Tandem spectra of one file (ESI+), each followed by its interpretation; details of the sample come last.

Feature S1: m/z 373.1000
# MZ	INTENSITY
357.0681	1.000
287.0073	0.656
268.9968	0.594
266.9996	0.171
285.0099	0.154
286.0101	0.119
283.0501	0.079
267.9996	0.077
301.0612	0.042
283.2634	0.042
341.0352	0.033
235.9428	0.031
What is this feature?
Candidate ion formulas, none certain: C14H21N4O4S2+ 0.11. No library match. Elutes at 8.8 min.

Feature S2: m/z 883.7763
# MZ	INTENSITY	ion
599.5043	1.000	C39H67O4+
883.7742	0.644	C57H103O6+ precursor
543.4782	0.398	C36H63O3+
525.4673	0.347	C36H61O2+
261.2217	0.263	C18H29O+
341.3058	0.255	C21H41O3+
95.0854	0.166	C7H11+
109.1012	0.130	C8H13+
605.5518	0.128	C39H73O4+
317.2477	0.126	C21H33O2+
617.5146	0.104	C39H69O5+
627.5353	0.096	C41H71O4+
135.1171	0.084	C10H15+
865.7662	0.083	C57H101O5+
601.5197	0.075	C39H69O4+
184.0737	0.074
123.1170	0.073	C9H15+
97.1011	0.072	C7H13+
Identity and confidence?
Ion C57H103O6+, likely [M+H]+ of C57H102O6; structure open. Class: Glycerolipids. Elutes at 25.8 min.

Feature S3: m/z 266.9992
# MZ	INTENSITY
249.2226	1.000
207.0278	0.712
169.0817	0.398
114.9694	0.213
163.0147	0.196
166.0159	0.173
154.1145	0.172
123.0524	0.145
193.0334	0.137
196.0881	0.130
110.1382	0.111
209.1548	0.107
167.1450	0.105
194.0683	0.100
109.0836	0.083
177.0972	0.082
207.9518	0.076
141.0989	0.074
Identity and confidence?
Reads as inorganic or metal-containing ion. A better scan would help confirm this. Elutes at 11.8 min.

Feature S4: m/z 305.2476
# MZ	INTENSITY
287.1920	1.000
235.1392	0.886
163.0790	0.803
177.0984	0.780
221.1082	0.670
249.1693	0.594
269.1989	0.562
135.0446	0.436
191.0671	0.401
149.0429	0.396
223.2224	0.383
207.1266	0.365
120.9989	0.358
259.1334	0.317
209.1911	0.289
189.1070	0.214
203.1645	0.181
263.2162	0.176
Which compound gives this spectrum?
Tentative composition C20H33O2+. Some main peaks are unassigned, so the spectrum may be mixed. Elutes at 5.3 min.

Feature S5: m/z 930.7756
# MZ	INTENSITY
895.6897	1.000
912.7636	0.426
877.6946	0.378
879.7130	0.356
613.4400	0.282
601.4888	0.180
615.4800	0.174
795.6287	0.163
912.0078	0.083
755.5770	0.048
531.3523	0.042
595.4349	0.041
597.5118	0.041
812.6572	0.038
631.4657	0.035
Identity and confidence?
Tentative composition C57H104NO8+. Some main peaks are unassigned, so the spectrum may be mixed. Elutes at 24.5 min.

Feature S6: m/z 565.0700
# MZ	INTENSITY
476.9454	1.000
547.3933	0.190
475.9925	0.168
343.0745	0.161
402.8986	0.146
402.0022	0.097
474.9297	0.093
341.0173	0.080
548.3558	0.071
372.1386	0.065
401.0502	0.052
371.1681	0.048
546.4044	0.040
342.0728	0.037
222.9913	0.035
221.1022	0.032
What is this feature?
Reads as siloxane background ion. A better scan would help confirm this. Elutes at 13.9 min.

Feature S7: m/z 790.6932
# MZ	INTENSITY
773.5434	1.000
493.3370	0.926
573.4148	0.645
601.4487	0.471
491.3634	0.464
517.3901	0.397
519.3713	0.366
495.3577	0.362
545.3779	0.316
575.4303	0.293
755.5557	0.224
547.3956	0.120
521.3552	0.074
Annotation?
Ion formula C49H92NO6+; adduct and structure open. A better scan would help confirm this. Some main peaks are unassigned, so the spectrum may be mixed. Elutes at 26.0 min.

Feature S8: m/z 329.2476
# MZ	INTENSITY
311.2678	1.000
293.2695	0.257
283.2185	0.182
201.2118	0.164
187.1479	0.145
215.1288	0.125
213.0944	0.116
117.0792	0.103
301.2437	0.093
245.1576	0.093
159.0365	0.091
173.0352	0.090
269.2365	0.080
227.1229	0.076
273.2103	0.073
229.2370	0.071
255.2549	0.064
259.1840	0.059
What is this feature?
Tentative composition C22H33O2+. Some main peaks are unassigned, so the spectrum may be mixed. Elutes at 5.0 min.

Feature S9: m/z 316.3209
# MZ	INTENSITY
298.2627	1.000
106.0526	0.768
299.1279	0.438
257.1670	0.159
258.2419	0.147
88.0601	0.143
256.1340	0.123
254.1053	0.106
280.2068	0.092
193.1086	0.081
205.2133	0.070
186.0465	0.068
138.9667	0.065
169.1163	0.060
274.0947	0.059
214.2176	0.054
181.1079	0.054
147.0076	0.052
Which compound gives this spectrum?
Tentative composition C19H42NO2+. Elutes at 9.5 min.

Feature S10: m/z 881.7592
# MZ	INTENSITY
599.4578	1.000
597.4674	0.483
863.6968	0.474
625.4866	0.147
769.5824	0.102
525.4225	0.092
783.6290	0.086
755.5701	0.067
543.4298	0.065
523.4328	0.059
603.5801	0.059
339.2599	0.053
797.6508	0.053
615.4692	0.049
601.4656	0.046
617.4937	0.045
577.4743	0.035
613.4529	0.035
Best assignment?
Tentative composition C57H101O6+. Some main peaks are unassigned, so the spectrum may be mixed. Elutes at 25.4 min.

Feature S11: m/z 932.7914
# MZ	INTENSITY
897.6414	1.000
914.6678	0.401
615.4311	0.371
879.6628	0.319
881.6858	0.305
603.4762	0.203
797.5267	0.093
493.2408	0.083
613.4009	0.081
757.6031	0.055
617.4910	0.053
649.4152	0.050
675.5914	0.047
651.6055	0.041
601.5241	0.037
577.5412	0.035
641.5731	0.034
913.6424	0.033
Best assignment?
Tentative composition C57H106NO8+. Another ion of the same compound would help confirm this. Some main peaks are unassigned, so the spectrum may be mixed. Elutes at 25.2 min.

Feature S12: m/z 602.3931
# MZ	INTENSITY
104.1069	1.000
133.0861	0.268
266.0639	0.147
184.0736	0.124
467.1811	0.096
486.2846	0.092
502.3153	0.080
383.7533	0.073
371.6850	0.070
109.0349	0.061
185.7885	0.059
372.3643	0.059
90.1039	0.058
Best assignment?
By mass alone: 133.0861 C6H13O3+, 104.1069 C5H14NO+. No confident formula. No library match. Elutes at 6.7 min.

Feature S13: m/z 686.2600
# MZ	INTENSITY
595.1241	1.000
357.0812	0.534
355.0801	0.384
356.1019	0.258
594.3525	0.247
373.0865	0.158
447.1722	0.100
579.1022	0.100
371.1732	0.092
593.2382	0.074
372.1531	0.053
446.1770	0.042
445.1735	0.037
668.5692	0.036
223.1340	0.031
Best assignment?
Reads as siloxane background ion. A better scan would help confirm this. Elutes at 16.4 min.

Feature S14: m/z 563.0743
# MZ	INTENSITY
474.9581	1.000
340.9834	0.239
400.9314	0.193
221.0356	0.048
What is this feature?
Reads as siloxane background ion. A better scan would help confirm this. Elutes at 17.0 min.

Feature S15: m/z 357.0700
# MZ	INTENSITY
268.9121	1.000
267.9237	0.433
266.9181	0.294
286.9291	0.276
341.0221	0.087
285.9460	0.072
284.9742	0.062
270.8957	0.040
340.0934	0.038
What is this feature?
Reads as inorganic or metal-containing ion. Elutes at 8.6 min.

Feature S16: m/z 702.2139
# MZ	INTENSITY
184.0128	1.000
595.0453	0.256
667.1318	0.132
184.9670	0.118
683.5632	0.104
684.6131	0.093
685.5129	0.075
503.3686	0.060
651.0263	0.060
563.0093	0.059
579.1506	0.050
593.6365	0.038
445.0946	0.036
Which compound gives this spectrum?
Candidate ion formulas, none certain: C30H35F3N3O13+ 0.99. If right, neutral C30H34F3N3O13, [M+H]+. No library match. Elutes at 17.1 min.

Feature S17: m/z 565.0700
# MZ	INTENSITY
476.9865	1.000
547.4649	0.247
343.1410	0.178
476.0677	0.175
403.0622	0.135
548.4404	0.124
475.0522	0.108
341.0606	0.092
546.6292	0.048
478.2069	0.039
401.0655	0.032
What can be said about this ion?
Reads as siloxane background ion. A better scan would help confirm this. Elutes at 17.1 min.

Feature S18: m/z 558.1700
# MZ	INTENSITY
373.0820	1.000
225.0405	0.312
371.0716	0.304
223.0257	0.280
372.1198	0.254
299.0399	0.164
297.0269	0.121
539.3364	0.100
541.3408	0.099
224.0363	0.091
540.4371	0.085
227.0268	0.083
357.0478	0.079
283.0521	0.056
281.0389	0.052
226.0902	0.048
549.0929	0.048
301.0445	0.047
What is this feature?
Reads as siloxane background ion. A better scan would help confirm this. Elutes at 11.2 min.

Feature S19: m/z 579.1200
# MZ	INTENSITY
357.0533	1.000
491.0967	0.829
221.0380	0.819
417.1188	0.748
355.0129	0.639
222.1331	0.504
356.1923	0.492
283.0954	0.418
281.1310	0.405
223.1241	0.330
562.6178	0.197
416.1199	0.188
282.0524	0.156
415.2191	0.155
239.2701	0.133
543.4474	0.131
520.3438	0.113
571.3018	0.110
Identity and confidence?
Candidate ion formulas, none certain: C19H29N2NaO15P+ 0.11. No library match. Elutes at 20.2 min.

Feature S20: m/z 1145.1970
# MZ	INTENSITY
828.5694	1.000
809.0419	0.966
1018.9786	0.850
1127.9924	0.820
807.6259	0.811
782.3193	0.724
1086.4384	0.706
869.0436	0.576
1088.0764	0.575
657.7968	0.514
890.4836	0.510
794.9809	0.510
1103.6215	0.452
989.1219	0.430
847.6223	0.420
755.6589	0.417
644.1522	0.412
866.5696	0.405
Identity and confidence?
Tentative composition C60H41O24+. Some main peaks are unassigned, so the spectrum may be mixed. Elutes at 18.1 min.

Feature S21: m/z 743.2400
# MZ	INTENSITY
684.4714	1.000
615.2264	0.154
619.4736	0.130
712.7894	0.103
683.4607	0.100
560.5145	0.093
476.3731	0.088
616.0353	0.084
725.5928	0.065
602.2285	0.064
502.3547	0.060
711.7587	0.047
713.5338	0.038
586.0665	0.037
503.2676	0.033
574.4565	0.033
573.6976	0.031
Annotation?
Tentative composition C33H43O19+. Some main peaks are unassigned, so the spectrum may be mixed. Elutes at 17.2 min.

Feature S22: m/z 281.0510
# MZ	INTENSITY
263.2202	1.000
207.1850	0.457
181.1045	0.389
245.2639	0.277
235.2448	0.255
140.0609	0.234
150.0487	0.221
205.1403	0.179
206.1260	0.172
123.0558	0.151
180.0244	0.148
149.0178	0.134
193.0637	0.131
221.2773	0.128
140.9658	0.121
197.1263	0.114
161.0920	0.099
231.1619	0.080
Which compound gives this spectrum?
By mass alone: 123.0558 C6H7N2O+. No confident formula. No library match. Elutes at 11.8 min.

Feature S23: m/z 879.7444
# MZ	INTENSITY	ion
879.7441	1.000	C57H99O6+ precursor
597.4885	0.465	C39H65O4+
541.4632	0.170	C36H61O3+
523.4518	0.137	C36H59O2+
599.5046	0.120	C39H67O4+
184.0737	0.099	C9H12O4+•
339.2900	0.092	C21H39O3+
615.4985	0.086	C39H67O5+
95.0854	0.068	C7H11+
613.4832	0.064	C39H65O5+
135.1171	0.053	C10H15+
121.1013	0.052	C9H13+
861.7345	0.052	C57H97O5+
109.1013	0.049	C8H13+
543.4779	0.042	C36H63O3+
149.1327	0.041	C11H17+
265.2530	0.036	C18H33O+
261.2219	0.032	C18H29O+
Best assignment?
Ion C57H99O6+, likely [M+H]+ of C57H98O6; structure open. Class: Glycerolipids. Elutes at 24.7 min.

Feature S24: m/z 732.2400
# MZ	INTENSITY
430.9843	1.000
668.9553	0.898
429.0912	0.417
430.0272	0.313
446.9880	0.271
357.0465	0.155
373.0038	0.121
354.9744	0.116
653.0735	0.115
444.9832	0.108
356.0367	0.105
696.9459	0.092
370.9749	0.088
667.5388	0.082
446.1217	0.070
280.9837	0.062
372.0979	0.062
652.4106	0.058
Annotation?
Reads as siloxane background ion. A better scan would help confirm this. Elutes at 16.2 min.

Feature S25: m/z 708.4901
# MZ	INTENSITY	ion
133.0860	1.000	C6H13O3+
277.2160	0.946	C18H29O2+
233.1900	0.570	C16H25O+
177.1123	0.268	C8H17O4+
121.0645	0.214	C8H9O+
165.0908	0.209	C10H13O2+
147.0804	0.132	C10H11O+
131.0706	0.088	C6H11O3+
321.2429	0.076	C20H33O3+
175.0966	0.070	C8H15O4+
149.0962	0.068	C10H13O+
209.1175	0.066	C12H17O3+
259.2064	0.063	C18H27O+
221.1373	0.047
312.0397	0.042
235.1300	0.041
455.9542	0.039
156.9785	0.039
What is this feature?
Ion C36H70NO12+, likely [M+NH4]+ of C36H66O12; structure open. Elutes at 5.7 min.
Chance of each structure for C36H66O12 [M+NH4]+: Octoxynol-11, CC(C)(C)CC(C)(C)c1ccc(OCCOCCOCCOCCOCCOCCOCCOCCOCCOCCOCCO)cc1: 0.44; CCCCCCCCc1ccc(OCCOCCOCCOCCOCCOCCOCCOCCOCCOCCOCCO)cc1: 0.20; other: 0.36

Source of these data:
Sample origin: Homo sapiens
Instrument: LTQ Velos ETD
Clinical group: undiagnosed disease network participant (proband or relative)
Method: LC-MS/MS lipidomics, positive mode
Material: blood plasma
Study: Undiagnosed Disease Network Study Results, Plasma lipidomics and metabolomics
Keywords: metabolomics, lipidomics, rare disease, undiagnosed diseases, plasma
